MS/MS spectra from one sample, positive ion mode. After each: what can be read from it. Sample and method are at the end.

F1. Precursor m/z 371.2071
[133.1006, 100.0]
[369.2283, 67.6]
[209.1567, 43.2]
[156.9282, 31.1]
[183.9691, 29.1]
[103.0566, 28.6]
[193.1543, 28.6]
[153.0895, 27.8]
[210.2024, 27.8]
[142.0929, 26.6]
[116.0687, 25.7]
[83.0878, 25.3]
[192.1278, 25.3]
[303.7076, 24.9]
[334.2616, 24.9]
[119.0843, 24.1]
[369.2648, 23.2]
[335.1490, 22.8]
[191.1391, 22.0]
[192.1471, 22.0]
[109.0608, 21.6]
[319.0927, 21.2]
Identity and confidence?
Best ion formula, uncertain: C19H31O7+. A better scan would help confirm this. Much of the strong signal is not assigned to this ion. Eluted at 178 s.

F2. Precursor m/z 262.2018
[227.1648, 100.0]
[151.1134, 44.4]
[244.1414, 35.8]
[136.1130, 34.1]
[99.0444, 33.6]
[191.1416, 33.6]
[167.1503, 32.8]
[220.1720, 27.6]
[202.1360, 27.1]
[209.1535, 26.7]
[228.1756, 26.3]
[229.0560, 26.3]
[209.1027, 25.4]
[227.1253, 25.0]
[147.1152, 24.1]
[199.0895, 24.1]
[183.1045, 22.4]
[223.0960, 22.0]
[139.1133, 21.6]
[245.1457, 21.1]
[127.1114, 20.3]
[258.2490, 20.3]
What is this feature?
Best ion formula, uncertain: C13H28NO4+. Much of the strong signal is not assigned to this ion. Eluted at 175 s.

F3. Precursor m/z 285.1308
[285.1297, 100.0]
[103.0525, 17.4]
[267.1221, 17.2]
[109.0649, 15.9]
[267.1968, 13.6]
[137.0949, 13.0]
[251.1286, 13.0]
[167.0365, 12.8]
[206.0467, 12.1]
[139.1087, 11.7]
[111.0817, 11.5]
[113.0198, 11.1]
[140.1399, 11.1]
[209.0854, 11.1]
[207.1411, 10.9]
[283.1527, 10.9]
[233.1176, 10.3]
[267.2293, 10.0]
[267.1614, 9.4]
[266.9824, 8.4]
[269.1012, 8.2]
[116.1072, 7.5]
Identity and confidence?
Best ion formula, uncertain: C12H22NaO6+. Another ion of the same compound would help confirm this. Eluted at 180 s.

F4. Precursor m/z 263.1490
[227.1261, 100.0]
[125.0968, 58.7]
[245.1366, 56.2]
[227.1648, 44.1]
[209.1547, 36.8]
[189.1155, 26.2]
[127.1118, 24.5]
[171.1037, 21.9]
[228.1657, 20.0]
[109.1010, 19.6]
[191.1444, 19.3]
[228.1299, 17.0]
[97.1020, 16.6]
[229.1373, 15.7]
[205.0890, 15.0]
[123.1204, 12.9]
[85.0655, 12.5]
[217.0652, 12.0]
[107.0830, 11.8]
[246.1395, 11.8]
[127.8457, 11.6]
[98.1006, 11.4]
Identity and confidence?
The ion is C12H23O6+. A better scan would help confirm this. Eluted at 180 s.

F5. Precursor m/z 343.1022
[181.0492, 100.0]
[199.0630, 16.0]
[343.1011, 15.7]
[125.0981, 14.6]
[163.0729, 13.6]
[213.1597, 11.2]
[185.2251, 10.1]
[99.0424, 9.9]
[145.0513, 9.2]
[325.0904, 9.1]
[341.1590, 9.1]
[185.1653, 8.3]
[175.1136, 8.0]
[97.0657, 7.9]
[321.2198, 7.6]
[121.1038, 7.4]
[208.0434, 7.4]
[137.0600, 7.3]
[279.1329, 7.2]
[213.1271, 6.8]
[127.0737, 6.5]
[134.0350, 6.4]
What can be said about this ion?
Best ion formula, uncertain: C15H19O9+. (p = 0.80). Eluted at 177 s.

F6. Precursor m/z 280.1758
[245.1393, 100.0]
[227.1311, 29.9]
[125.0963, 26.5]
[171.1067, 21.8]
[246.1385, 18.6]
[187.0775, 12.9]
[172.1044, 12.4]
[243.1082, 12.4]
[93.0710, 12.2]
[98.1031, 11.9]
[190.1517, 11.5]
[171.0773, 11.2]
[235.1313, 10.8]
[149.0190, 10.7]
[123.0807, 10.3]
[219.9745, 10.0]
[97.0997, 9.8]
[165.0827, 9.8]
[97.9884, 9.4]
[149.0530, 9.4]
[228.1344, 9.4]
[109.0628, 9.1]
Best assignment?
Best ion formula, uncertain: C12H26NO6+. Much of the strong signal is not assigned to this ion. Eluted at 179 s.

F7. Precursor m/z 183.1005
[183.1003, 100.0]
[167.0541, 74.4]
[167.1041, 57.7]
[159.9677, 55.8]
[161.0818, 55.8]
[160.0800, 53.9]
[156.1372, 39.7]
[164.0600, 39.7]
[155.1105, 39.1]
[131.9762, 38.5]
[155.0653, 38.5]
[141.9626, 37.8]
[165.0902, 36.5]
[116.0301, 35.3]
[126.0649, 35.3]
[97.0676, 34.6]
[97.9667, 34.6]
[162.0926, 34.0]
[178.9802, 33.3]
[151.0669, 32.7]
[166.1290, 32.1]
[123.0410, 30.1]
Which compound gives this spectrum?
Losses from the precursor: H2O to 165.0902. Eluted at 177 s.

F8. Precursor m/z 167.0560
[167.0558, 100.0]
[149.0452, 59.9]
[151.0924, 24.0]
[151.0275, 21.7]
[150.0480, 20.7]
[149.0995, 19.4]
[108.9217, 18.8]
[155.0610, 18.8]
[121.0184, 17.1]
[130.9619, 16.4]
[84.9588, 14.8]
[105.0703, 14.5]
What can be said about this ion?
Best ion formula, uncertain: C5H11O6+. A better scan would help confirm this. Eluted at 180 s.

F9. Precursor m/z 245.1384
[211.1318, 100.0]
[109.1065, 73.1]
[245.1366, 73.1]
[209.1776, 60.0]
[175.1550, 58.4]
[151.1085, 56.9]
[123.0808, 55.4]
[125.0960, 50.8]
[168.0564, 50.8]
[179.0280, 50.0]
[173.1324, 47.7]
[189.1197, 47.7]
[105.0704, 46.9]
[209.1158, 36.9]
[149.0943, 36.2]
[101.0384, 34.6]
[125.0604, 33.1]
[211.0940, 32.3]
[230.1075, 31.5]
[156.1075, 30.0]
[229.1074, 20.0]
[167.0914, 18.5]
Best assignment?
Losses from the precursor: 2 H2O to 209.1158, C6H6 to 167.0914. Fragments with one fitting formula: 125.0960 C8H13O+, 125.0604 C7H9O2+, 123.0808 C8H11O+, 105.0704 C8H9+. Eluted at 171 s.

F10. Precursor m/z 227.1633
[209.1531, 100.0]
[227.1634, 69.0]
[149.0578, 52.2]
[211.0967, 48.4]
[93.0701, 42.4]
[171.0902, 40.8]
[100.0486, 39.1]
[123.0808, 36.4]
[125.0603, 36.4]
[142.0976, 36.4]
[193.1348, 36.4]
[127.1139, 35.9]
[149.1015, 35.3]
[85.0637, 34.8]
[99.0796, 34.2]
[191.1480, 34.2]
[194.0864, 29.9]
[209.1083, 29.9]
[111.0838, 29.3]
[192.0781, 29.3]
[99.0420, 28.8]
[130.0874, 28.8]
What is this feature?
The ion is C13H23O3+. A better scan would help confirm this. Much of the strong signal is not assigned to this ion. Eluted at 167 s.

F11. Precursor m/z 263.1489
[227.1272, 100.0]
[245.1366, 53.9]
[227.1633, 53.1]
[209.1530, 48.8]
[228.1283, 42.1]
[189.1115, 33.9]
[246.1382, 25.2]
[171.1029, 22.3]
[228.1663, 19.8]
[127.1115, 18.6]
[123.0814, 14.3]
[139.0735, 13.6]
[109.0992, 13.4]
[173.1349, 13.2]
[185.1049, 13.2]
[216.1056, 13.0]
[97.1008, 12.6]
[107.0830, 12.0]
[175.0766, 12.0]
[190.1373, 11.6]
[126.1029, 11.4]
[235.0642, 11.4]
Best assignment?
The ion is C12H23O6+. A better scan would help confirm this. Much of the strong signal is not assigned to this ion. Eluted at 179 s.

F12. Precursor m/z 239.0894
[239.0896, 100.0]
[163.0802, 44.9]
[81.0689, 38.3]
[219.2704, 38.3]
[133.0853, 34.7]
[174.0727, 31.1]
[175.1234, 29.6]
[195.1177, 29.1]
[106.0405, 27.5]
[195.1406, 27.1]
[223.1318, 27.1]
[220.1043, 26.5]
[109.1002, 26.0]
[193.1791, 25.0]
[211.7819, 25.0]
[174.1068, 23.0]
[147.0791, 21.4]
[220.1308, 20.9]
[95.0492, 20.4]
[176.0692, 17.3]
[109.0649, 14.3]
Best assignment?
The ion is C10H16NaO5+. Another ion of the same compound would help confirm this. Eluted at 169 s.

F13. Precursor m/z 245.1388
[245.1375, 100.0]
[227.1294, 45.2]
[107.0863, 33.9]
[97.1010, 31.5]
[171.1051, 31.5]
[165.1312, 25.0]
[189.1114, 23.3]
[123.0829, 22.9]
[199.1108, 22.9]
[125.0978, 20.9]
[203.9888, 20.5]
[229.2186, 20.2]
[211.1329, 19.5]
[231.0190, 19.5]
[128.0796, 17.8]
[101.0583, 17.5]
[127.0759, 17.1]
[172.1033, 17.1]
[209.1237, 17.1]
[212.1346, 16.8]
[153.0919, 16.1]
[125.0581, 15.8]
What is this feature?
Best ion formula, uncertain: C12H21O5+. Possibly formed in the source. Much of the strong signal is not assigned to this ion. Eluted at 179 s.

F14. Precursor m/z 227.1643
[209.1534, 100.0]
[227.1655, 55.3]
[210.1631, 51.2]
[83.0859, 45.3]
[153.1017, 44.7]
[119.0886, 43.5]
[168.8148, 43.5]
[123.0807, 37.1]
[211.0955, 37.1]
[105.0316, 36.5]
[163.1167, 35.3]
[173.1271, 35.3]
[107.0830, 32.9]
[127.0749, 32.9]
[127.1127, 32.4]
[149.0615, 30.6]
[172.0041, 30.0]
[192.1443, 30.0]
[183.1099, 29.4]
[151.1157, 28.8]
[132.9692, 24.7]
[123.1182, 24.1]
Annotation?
The ion is C13H23O3+. Much of the strong signal is not assigned to this ion. Eluted at 168 s.

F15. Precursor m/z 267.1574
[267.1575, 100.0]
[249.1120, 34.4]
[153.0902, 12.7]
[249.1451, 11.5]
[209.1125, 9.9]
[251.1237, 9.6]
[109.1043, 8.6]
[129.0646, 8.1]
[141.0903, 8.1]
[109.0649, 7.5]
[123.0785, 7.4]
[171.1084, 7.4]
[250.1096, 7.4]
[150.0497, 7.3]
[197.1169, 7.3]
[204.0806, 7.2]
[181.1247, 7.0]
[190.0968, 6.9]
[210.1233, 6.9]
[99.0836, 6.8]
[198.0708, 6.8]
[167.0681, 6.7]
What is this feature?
Best ion formula, uncertain: C13H24NaO4+. Another ion of the same compound would help confirm this. Eluted at 176 s.

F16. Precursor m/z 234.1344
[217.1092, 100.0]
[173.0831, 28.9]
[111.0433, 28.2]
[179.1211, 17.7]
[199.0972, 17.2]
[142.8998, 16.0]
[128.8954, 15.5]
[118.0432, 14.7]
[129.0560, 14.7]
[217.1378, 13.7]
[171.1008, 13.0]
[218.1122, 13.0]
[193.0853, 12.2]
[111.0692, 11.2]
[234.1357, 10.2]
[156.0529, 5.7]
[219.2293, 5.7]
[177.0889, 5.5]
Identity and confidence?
Best ion formula, uncertain: C10H20NO5+. Eluted at 171 s.

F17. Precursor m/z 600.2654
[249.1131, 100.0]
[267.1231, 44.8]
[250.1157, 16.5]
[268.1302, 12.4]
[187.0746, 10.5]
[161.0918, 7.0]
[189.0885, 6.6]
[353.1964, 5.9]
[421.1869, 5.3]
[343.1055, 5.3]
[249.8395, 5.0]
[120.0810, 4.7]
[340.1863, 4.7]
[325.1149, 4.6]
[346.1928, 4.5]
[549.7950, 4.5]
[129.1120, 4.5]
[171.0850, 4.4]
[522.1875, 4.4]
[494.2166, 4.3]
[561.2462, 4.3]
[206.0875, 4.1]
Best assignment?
[M+NH4]+ of C28H38O13; a weak lead is Lyoniresinol 9'-glucoside, COc1cc(C2c3c(cc(OC)c(O)c3OC)CC(CO)C2COC2OC(CO)C(O)C(O)C2O)cc(OC)c1O or something close to it. Likely class: Lignan glycosides. (p = 0.56). Eluted at 167 s.
Possible structures for C28H38O13 [M+NH4]+ (probability): Lyoniresinol 9'-glucoside, COc1cc(C2c3c(cc(OC)c(O)c3OC)CC(CO)C2COC2OC(CO)C(O)C(O)C2O)cc(OC)c1O (56%); COc1cc(C2c3c(cc(OC)c(OC)c3O)CC(COC3OC(CO)C(O)C(O)C3O)C2CO)cc(O)c1OC (12%); COc1cc(C2c3cc(OC)c(OC4OC(CO)C(O)C(O)C4O)c(OC)c3CC(CO)C2CO)cc(OC)c1O (8%); Lyoniresinol 9-glucoside, COc1cc(C2c3c(cc(OC)c(O)c3OC)CC(COC3OC(CO)C(O)C(O)C3O)C2CO)cc(OC)c1O (5%); not listed (19%)

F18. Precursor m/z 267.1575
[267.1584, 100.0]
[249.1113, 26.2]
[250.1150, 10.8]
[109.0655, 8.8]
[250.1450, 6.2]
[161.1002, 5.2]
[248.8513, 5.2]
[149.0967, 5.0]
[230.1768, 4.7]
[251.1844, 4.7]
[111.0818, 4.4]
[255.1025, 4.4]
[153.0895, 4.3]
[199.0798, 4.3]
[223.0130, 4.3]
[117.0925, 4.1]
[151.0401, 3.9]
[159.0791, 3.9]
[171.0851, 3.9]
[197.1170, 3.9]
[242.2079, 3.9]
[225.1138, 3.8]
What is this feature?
Unassigned. Eluted at 177 s.

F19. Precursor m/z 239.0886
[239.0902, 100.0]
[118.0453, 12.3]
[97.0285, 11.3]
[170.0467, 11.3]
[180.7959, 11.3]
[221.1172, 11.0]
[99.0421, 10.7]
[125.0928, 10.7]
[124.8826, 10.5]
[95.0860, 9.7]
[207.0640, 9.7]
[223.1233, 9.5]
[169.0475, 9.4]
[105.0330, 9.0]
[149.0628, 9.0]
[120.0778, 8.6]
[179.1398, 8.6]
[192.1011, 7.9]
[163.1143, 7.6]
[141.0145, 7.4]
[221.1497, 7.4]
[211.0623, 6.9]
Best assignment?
Best ion formula, uncertain: C10H16NaO5+. Another ion of the same compound would help confirm this. Eluted at 172 s.

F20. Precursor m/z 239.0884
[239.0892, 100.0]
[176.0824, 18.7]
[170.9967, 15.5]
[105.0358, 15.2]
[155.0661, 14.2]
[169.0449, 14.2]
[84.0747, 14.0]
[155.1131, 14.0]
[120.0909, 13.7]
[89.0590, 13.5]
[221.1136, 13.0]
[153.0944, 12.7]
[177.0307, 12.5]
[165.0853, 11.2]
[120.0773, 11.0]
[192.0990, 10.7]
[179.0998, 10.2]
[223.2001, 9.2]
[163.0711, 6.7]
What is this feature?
Best ion formula, uncertain: C10H16NaO5+. Another ion of the same compound would help confirm this. Eluted at 170 s.

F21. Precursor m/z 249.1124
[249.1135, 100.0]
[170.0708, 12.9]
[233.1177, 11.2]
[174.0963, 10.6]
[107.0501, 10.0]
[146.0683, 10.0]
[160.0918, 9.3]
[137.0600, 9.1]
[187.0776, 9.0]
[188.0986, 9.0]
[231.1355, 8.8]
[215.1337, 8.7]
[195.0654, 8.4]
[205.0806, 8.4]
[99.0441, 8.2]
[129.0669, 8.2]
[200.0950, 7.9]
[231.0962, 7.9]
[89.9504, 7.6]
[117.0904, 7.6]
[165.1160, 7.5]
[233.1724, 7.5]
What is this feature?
Best ion formula, uncertain: C14H17O4+. Possibly formed in the source. Eluted at 169 s.

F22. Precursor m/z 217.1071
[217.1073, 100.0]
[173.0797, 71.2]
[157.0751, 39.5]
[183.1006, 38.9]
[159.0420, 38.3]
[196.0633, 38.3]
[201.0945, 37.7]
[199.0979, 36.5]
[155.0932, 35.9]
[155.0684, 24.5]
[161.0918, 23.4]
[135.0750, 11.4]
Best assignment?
The ion is C10H17O5+. A better scan would help confirm this. Eluted at 168 s.

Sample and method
Organism: Homo sapiens
MS platform: maXis
Study design: Skin swabs from a single volunteer were collected at psoriasis lesions and at nearby healthy skin to compare skin metabolites. The design is a pilot observational comparison of lesional versus healthy skin, with blanks and empty swabs.
Method: C18 reverse phase, ESI positive, maXis
Clinical group: psoriasis
Extract: ethanol-water (1:1)
Material: skin swab
Project: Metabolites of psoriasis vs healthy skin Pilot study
